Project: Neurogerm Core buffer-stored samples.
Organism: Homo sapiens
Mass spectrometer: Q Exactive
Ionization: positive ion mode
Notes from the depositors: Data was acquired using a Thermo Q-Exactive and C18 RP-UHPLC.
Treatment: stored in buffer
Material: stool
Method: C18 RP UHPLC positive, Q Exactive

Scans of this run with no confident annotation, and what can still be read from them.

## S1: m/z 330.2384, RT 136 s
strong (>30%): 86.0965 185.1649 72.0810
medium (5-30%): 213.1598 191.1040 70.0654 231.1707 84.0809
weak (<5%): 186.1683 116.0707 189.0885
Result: Likely formula C16H31N3O4 ([M+H]+, ion C16H32N3O4+).
Structure candidates for C16H31N3O4 [M+H]+, most likely first: Leu-Val-Val, CC(C)CC(N)C(=O)NC(C(=O)NC(C(=O)O)C(C)C)C(C)C 0.11; Ile-Val-Val, CCC(C)C(N)C(=O)NC(C(=O)NC(C(=O)O)C(C)C)C(C)C 0.05; Val-Ile-Val, CCC(C)C(NC(=O)C(N)C(C)C)C(=O)NC(C(=O)O)C(C)C 0.05; Val-Leu-Val, CC(C)CC(NC(=O)C(N)C(C)C)C(=O)NC(C(=O)O)C(C)C 0.03; other 0.76
Peak assignments: 70.0654 C4H8N+; 72.0810 C4H10N+; 84.0809 C5H10N+; 86.0965 C5H12N+; 116.0707 C5H10NO2+; 185.1649 C10H21N2O+ (loss of C6H11NO3); 213.1598 C11H21N2O2+ (loss of C5H11NO2); 231.1707 C11H23N2O3+ (loss of C5H9NO)

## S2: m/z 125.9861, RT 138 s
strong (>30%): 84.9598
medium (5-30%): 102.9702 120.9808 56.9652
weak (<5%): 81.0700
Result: Probably not a sample metabolite as such: calcium adduct ion, CaC3H4NO2+.

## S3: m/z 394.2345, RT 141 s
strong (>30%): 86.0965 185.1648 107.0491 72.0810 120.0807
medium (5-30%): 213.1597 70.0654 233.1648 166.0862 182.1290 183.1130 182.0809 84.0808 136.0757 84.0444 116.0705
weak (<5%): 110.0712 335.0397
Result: Likely formula C20H31N3O5 ([M+H]+, ion C20H32N3O5+).
Structure candidates for C20H31N3O5 [M+H]+, most likely first: Ile-Val-Tyr, CCC(C)C(N)C(=O)NC(C(=O)NC(Cc1ccc(O)cc1)C(=O)O)C(C)C 0.06; Val-Ile-Tyr, CCC(C)C(NC(=O)C(N)C(C)C)C(=O)NC(Cc1ccc(O)cc1)C(=O)O 0.05; other 0.89
Peak assignments: 70.0654 C4H8N+; 72.0810 C4H10N+; 84.0444 C4H6NO+; 84.0808 C5H10N+; 86.0965 C5H12N+; 107.0491 C7H7O+; 110.0712 C5H8N3+; 116.0705 C5H10NO2+; 120.0807 C8H10N+; 136.0757 C8H10NO+; 166.0862 C9H12NO2+; 182.0809 C9H12NO3+; 182.1290 C9H16N3O+; 183.1130 C9H15N2O2+; 185.1648 C10H21N2O+; 213.1597 C11H21N2O2+ (loss of C9H11NO3); 233.1648 C14H21N2O+ (loss of C6H11NO4)

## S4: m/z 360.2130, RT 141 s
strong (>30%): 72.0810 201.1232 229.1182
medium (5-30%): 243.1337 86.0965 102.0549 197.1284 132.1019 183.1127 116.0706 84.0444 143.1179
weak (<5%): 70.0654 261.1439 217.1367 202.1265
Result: Likely formula C16H29N3O6 ([M+H]+, ion C16H30N3O6+).
Structure candidates for C16H29N3O6 [M+H]+, most likely first: Val-Glu-Ile, CCC(C)C(NC(=O)C(CCC(=O)O)NC(=O)C(N)C(C)C)C(=O)O 0.07; Glu-Val-Ile, CCC(C)C(NC(=O)C(NC(=O)C(N)CCC(=O)O)C(C)C)C(=O)O 0.03; other 0.90
Peak assignments: 70.0654 C4H8N+; 72.0810 C4H10N+; 84.0444 C4H6NO+; 86.0965 C5H12N+; 102.0549 C4H8NO2+; 116.0706 C5H10NO2+; 132.1019 C6H14NO2+; 143.1179 C7H15N2O+; 183.1127 C9H15N2O2+ (loss of C7H15NO4); 197.1284 C10H17N2O2+ (loss of C6H13NO4); 201.1232 C9H17N2O3+ (loss of C7H13NO3); 229.1182 C10H17N2O4+ (loss of C6H13NO2); 243.1337 C11H19N2O4+ (loss of C5H11NO2)

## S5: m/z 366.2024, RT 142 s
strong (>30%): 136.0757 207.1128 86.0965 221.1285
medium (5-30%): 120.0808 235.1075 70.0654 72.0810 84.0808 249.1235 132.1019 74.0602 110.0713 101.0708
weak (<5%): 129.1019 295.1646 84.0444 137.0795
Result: Tentatively Ala-Tyr-Ile, CCC(C)C(NC(=O)C(Cc1ccc(O)cc1)NC(=O)C(C)N)C(=O)O or a related isomer (C18H27N3O5, [M+H]+).
Peak assignments: 70.0654 C4H8N+; 72.0810 C4H10N+; 74.0602 C3H8NO+; 84.0444 C4H6NO+; 84.0808 C5H10N+; 86.0965 C5H12N+; 101.0708 C4H9N2O+; 110.0713 C5H8N3+; 120.0808 C8H10N+; 129.1019 C6H13N2O+; 132.1019 C6H14NO2+; 136.0757 C8H10NO+; 207.1128 C11H15N2O2+ (loss of C7H13NO3); 221.1285 C12H17N2O2+ (loss of C6H11NO3); 235.1075 C12H15N2O3+ (loss of C6H13NO2); 249.1235 C13H17N2O3+ (loss of C5H11NO2); 295.1646 C15H23N2O4+ (loss of C3H5NO)

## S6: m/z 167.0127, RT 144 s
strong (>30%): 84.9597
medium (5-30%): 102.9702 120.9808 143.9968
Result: Reads as inorganic or metal-containing ion.

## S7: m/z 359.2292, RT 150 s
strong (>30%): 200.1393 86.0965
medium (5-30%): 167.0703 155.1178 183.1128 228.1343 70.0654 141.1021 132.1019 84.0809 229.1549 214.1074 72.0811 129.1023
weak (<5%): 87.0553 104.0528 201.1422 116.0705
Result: Tentatively Asn-Leu-Ile, CCC(C)C(NC(=O)C(CC(C)C)NC(=O)C(N)CC(N)=O)C(=O)O or a related isomer (C16H30N4O5, [M+H]+).
Peak assignments: 70.0654 C4H8N+; 72.0811 C4H10N+; 84.0809 C5H10N+; 86.0965 C5H12N+; 87.0553 C3H7N2O+; 129.1023 C6H13N2O+; 132.1019 C6H14NO2+; 141.1021 C7H13N2O+; 155.1178 C8H15N2O+; 167.0703 C9H11O3+ (loss of C7H20N4O2); 183.1128 C9H15N2O2+ (loss of C7H16N2O3); 200.1393 C9H18N3O2+ (loss of C7H13NO3); 214.1074 C10H16NO4+ (loss of C6H15N3O); 228.1343 C10H18N3O3+ (loss of C6H13NO2); 229.1549 C11H21N2O3+ (loss of C5H10N2O2)

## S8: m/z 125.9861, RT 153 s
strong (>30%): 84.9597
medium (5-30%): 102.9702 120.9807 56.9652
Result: Probably not a sample metabolite as such: calcium adduct ion, CaC3H4NO2+.

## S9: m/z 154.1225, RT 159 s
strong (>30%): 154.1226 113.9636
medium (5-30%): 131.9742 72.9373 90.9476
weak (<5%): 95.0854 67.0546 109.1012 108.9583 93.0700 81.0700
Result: Composition C9H16NO+; not identified further.

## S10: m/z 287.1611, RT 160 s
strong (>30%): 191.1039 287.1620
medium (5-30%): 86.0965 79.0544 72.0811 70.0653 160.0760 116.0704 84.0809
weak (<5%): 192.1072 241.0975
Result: [M+H]+ of C14H18N6O, probably abacavir, Nc1nc(NC2CC2)c2ncn(C3C=CC(CO)C3)c2n1.
Structure candidates for C14H18N6O [M+H]+, most likely first: abacavir, Nc1nc(NC2CC2)c2ncn(C3C=CC(CO)C3)c2n1 0.80; Nc1nc(C2CC2)c2nc(N)n(C3C=CC(CO)C3)c2n1 0.03; other 0.17
Peak assignments: 70.0653 C4H8N+; 72.0811 C4H10N+; 79.0544 C6H7+; 84.0809 C5H10N+; 86.0965 C5H12N+; 160.0760 C10H10NO+ (loss of C4H9N5); 191.1039 C8H11N6+ (loss of C6H8O); 287.1620 C14H19N6O+ precursor

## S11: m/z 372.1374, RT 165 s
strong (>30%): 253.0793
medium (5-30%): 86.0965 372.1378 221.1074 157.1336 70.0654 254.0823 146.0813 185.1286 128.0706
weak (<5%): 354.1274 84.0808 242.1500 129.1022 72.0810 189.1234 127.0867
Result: Likely formula C19H21N3O3S ([M+H]+, ion C19H22N3O3S+).
Peak assignments: 70.0654 C4H8N+; 84.0808 C5H10N+; 86.0965 C5H12N+; 128.0706 C6H10NO2+; 146.0813 C6H12NO3+; 185.1286 C9H17N2O2+ (loss of C10H5NOS); 221.1074 C15H13N2+ (loss of C4H9NO3S); 253.0793 C15H13N2S+ (loss of C4H9NO3); 354.1274 C19H20N3O2S+ (loss of H2O); 372.1378 C19H22N3O3S+ precursor

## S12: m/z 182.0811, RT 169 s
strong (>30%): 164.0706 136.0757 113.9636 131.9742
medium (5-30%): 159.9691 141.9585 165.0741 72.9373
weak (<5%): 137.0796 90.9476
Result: Tentative composition C9H12NO3+.
Structure candidates for C9H11NO3 [M+H]+, most likely first: Tyrosine, NC(Cc1ccc(O)cc1)C(=O)O 0.10; other 0.90
Peak assignments: 136.0757 C8H10NO+ (loss of CH2O2); 164.0706 C9H10NO2+ (loss of H2O)

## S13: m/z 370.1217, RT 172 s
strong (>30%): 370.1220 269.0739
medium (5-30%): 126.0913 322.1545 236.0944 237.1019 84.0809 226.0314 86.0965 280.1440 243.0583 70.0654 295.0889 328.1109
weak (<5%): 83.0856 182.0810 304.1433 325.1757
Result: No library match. Tentative formulas, best first: C19H20N3O3S+ 0.76. The first would be C19H19N3O3S as [M+H]+. If C19H20N3O3S+: main product ions: 328.1109 C17H18N3O2S+, 322.1545 C19H20N3O2+, 304.1433 C19H18N3O+, 295.0889 C17H15N2OS+, 280.1440 C17H18N3O+, 269.0739 C15H13N2OS+, 243.0583 C13H11N2OS+, 237.1019 C15H13N2O+, 226.0314 C13H8NOS+, 182.0810 C9H12NO3+, 126.0913 C7H12NO+, 86.0965 C5H12N+, 84.0809 C5H10N+, 83.0856 C6H11+, 70.0654 C4H8N+. Losses from the precursor: C2H2O to 328.1109, C2H5NO2 to 295.0889.

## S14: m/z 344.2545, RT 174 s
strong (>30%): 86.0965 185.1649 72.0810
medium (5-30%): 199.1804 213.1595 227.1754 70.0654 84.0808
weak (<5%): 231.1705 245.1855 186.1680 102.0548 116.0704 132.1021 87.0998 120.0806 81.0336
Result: Tentatively Val-Leu-Ile, CCC(C)C(NC(=O)C(CC(C)C)NC(=O)C(N)C(C)C)C(=O)O or a related isomer (C17H33N3O4, [M+H]+). Class: Polypeptides.
Peak assignments: 70.0654 C4H8N+; 72.0810 C4H10N+; 84.0808 C5H10N+; 86.0965 C5H12N+; 185.1649 C10H21N2O+ (loss of C7H13NO3); 199.1804 C11H23N2O+ (loss of C6H11NO3); 213.1595 C11H21N2O2+ (loss of C6H13NO2); 227.1754 C12H23N2O2+ (loss of C5H11NO2); 231.1705 C11H23N2O3+ (loss of C6H11NO); 245.1855 C12H25N2O3+ (loss of C5H9NO)

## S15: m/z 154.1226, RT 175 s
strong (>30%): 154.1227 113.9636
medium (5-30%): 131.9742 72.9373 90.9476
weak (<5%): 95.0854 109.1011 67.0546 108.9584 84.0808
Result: Composition C9H16NO+; not identified further.

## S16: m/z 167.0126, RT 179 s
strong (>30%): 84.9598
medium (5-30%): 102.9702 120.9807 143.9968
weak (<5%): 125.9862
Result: Reads as inorganic or metal-containing ion.

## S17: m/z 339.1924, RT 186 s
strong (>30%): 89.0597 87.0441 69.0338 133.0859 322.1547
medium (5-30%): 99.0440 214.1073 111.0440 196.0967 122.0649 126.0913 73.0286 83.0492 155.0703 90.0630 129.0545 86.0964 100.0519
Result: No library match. No confident formula. Small ions: 155.0703 C8H11O3+, 133.0859 C6H13O3+, 126.0913 C7H12NO+, 111.0440 C6H7O2+, 99.0440 C5H7O2+, 89.0597 C4H9O2+, 87.0441 C4H7O2+, 86.0964 C5H12N+, 83.0492 C5H7O+, 73.0286 C3H5O2+, 69.0338 C4H5O+.

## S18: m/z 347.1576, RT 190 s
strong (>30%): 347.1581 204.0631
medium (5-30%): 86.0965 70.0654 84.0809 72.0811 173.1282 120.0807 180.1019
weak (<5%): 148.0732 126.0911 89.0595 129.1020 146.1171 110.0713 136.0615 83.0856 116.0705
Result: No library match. Tentative formulas, best first: C16H24N2NaO5+ 0.14. Small ions: 120.0807 C8H10N+, 89.0595 C4H9O2+, 86.0965 C5H12N+, 84.0809 C5H10N+, 72.0811 C4H10N+, 70.0654 C4H8N+.

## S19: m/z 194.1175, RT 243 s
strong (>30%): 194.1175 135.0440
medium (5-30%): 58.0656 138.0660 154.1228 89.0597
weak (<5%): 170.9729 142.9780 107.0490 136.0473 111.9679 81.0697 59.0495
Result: Tentatively (4-carboxyphenyl)methyl-trimethylazanium, C[N+](C)(C)Cc1ccc(C(=O)O)cc1 (C11H16NO2, [M]+).
Structure candidates for C11H16NO2 [M]+, most likely first: (4-carboxyphenyl)methyl-trimethylazanium, C[N+](C)(C)Cc1ccc(C(=O)O)cc1 0.53; (3-carboxyphenyl)methyl-trimethylazanium, C[N+](C)(C)Cc1cccc(C(=O)O)c1 0.06; other 0.41
Peak assignments: 58.0656 C3H8N+ (loss of C8H8O2); 107.0490 C7H7O+ (loss of C4H9NO); 135.0440 C8H7O2+ (loss of C3H9N); 194.1175 C11H16NO2+ precursor

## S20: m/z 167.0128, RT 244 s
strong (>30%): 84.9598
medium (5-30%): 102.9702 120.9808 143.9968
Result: Reads as inorganic or metal-containing ion.

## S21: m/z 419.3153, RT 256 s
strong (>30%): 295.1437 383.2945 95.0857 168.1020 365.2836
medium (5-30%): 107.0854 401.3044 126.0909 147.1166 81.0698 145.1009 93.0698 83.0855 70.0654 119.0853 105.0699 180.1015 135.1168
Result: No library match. No confident formula. Losses from the precursor: H2O to 401.3044, 2 H2O to 383.2945, 3 H2O to 365.2836. Small ions: 147.1166 C11H15+, 145.1009 C11H13+, 135.1168 C10H15+, 119.0853 C9H11+, 107.0854 C8H11+, 105.0699 C8H9+, 95.0857 C7H11+, 93.0698 C7H9+, 83.0855 C6H11+, 81.0698 C6H9+, 70.0654 C4H8N+.

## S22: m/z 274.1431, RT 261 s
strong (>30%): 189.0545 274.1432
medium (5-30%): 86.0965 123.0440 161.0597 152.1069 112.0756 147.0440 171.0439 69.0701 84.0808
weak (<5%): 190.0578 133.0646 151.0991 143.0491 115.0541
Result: Tentatively O=C(C=CC=Cc1ccc(O)c(O)c1)N1CCCCC1 (C16H19NO3, [M+H]+).
Structure candidates for C16H19NO3 [M+H]+, most likely first: O=C(C=CC=Cc1ccc(O)c(O)c1)N1CCCCC1 0.66; other 0.34
Peak assignments: 69.0701 C5H9+; 84.0808 C5H10N+ (loss of C11H10O3); 86.0965 C5H12N+ (loss of C11H8O3); 112.0756 C6H10NO+ (loss of C10H10O2); 123.0440 C7H7O2+ (loss of C9H13NO); 133.0646 C9H9O+ (loss of C7H11NO2); 147.0440 C9H7O2+ (loss of C7H13NO); 152.1069 C9H14NO+ (loss of C7H6O2); 161.0597 C10H9O2+ (loss of C6H11NO); 171.0439 C11H7O2+ (loss of C5H13NO); 189.0545 C11H9O3+ (loss of C5H11N); 274.1432 C16H20NO3+ precursor

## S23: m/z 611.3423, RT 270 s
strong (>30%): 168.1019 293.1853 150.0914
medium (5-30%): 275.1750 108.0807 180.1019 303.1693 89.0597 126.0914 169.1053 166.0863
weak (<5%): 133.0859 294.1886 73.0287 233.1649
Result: Tentative composition C33H47N4O7+.
Peak assignments: 108.0807 C7H10N+; 126.0914 C7H12NO+; 150.0914 C9H12NO+; 166.0863 C9H12NO2+; 168.1019 C9H14NO2+; 180.1019 C10H14NO2+; 275.1750 C16H23N2O2+; 293.1853 C16H25N2O3+; 303.1693 C17H23N2O3+

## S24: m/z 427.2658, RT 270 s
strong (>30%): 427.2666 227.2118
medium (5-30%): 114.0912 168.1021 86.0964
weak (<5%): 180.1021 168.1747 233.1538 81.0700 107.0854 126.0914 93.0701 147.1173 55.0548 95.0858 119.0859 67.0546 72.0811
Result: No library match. No confident formula. Small ions: 168.1747 C11H22N+, 147.1173 C11H15+, 126.0914 C7H12NO+, 107.0854 C8H11+, 93.0701 C7H9+, 86.0964 C5H12N+, 81.0700 C6H9+.

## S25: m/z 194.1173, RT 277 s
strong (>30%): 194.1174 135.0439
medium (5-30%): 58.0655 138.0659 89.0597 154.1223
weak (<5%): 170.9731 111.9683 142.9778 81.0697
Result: Tentatively (4-carboxyphenyl)methyl-trimethylazanium, C[N+](C)(C)Cc1ccc(C(=O)O)cc1 (C11H16NO2, [M]+).
Structure candidates for C11H16NO2 [M]+, most likely first: (4-carboxyphenyl)methyl-trimethylazanium, C[N+](C)(C)Cc1ccc(C(=O)O)cc1 0.55; (3-carboxyphenyl)methyl-trimethylazanium, C[N+](C)(C)Cc1cccc(C(=O)O)c1 0.06; other 0.39
Peak assignments: 58.0655 C3H8N+ (loss of C8H8O2); 135.0439 C8H7O2+ (loss of C3H9N); 194.1174 C11H16NO2+ precursor
